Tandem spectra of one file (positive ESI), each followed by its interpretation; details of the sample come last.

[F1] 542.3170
91.0543(172) "C7H7+"|133.1013(154) "C10H13+"|147.1170(201) "C11H15+"|149.0963(194) "C10H13O+"|157.1014(296) "C12H13+"|175.1120(462) "C12H15O+"|177.1276(224) "C12H17O+"|249.1487(200) "C15H21O3+"|267.1595(999) "C15H23O4+"|299.1860(177)
ID: Tentative composition C24H48NO12+. Another ion of the same compound would help confirm this. tR 6.4 min.

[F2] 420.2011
101.0599(185) "C5H9O2+"|111.0442(324) "C6H7O2+"|187.0968(999) "C9H15O4+"|259.1540(183) "C13H23O5+ loss of C9H7NO2"|341.1752(248) "C21H25O4+ loss of CH5NO3"|359.1865(164) "C21H27O5+ loss of CH3NO2"|369.1700(207)|387.1816(463)|405.1518(175)|405.1919(362)
ID: Tentative composition C22H30NO7+. Another ion of the same compound would help confirm this. tR 6.9 min.

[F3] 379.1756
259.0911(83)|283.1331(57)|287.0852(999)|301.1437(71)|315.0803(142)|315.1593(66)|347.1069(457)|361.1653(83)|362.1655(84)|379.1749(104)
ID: Ion C20H27O7+, likely [M+H]+ of C20H26O7; structure open. Some main peaks are unassigned, so the spectrum may be mixed. tR 7.0 min.

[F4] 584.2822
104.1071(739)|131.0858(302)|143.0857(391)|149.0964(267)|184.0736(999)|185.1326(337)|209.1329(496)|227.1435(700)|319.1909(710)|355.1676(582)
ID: Formula candidates: C27H42N3O11+ (94% of fragment height). Low-mass fragments fit 149.0964 C10H13O+, 143.0857 C11H11+, 131.0858 C10H11+, 104.1071 C5H14NO+. Possible markers: 104.1071 (choline). tR 7.1 min.

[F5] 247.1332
124.0871(473)|137.0963(231) "C9H13O+ loss of C6H6O2"|145.1014(268) "C11H13+ loss of C4H6O3"|159.1171(258) "C12H15+ loss of C3H4O3"|161.0964(245) "C11H13O+ loss of C4H6O2"|187.1119(338) "C13H15O+ loss of C2H4O2"|201.1276(306) "C14H17O+ loss of CH2O2"|216.1315(391)|229.1224(254) "C15H17O2+ loss of H2O"|247.1331(999) "precursor"
ID: Composition C15H19O3+; not identified further. tR 7.8 min.
Ranked candidates for C15H22O5 [M+H-2H2O]+: artemisinin, CC1CCC2C(C)C(=O)OC3OC4(C)CCC1C32OO4 16% | something else 84%

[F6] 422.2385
111.0442(420) "C6H7O2+"|129.0548(118) "C6H9O3+"|135.0805(371) "C9H11O+"|179.1069(265) "C11H15O2+"|187.0967(133) "C9H15O4+"|201.1122(999) "C10H17O4+"|223.1330(421) "C13H19O3+ loss of C6H17NO6"|227.1449(124)|245.1378(384) "C12H21O5+ loss of C7H15NO4"|387.2061(175)
ID: Ion C19H36NO9+, likely [M+NH4]+ of C19H32O9; structure open. This scan alone may not settle the call. tR 8.1 min.

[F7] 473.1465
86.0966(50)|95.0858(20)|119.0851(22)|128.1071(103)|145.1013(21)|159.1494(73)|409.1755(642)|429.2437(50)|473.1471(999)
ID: Low-mass fragments fit 159.1494 C8H19N2O+, 128.1071 C7H14NO+, 86.0966 C5H12N+. tR 8.8 min.

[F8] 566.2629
91.0544(387) "C7H7+"|119.0856(379) "C9H11+"|121.1013(451) "C9H13+"|131.0856(430) "C10H11+"|133.1013(892) "C10H13+"|145.1013(375) "C11H13+"|147.1170(674) "C11H15+"|171.1169(378) "C13H15+"|213.1640(999) "C16H21+"|231.1746(869) "C16H23O+"
ID: A weak lead: SQMG 16:4, C25H40O11S, [M+NH4]+. tR 9.0 min.

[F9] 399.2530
95.0493(730) "C6H7O+"|105.0700(507) "C8H9+"|119.0856(747) "C9H11+"|133.1013(514) "C10H13+"|145.1015(679) "C11H13+"|147.0806(485) "C10H11O+"|151.0756(463) "C9H11O2+"|161.0962(533) "C11H13O+"|173.0963(999) "C12H13O+"|381.2444(930)
ID: Ion C25H35O4+, likely [M+H]+ of C25H34O4; structure open. Likely class: Prenol lipids. tR 9.1 min.

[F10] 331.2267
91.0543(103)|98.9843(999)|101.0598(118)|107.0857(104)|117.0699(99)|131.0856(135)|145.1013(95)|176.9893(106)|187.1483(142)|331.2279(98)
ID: Composition C21H31O3+; not identified further. Some main peaks are unassigned, so the spectrum may be mixed. tR 9.2 min.

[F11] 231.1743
147.0807(222) "C10H11O+ loss of C6H12"|147.1170(182) "C11H15+ loss of C5H8O"|157.1013(277) "C12H13+ loss of C4H10O"|171.1171(359) "C13H15+ loss of C3H8O"|175.0755(318)|185.1327(194) "C14H17+ loss of C2H6O"|189.1275(161) "C13H17O+ loss of C3H6"|213.1277(441)|213.1634(290) "C16H21+ loss of H2O"|231.1744(999) "precursor"
ID: Composition C16H23O+; not identified further. tR 9.2 min.

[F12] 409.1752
95.0491(84) "C6H7O+"|95.0856(88) "C7H11+"|105.0702(81) "C8H9+"|107.0857(118) "C8H11+"|109.0650(90) "C7H9O+"|131.0857(91) "C10H11+"|135.0807(90) "C9H11O+"|171.1170(83) "C13H15+"|392.2150(106)|409.1742(999) "precursor"
ID: Tentative composition C21H26N2NaO5+. Another ion of the same compound would help confirm this. tR 9.5 min.

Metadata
Source given for the study: Ocean Environmental Samples
Instrument: Q Exactive
Sample: method: Q Exactive
Data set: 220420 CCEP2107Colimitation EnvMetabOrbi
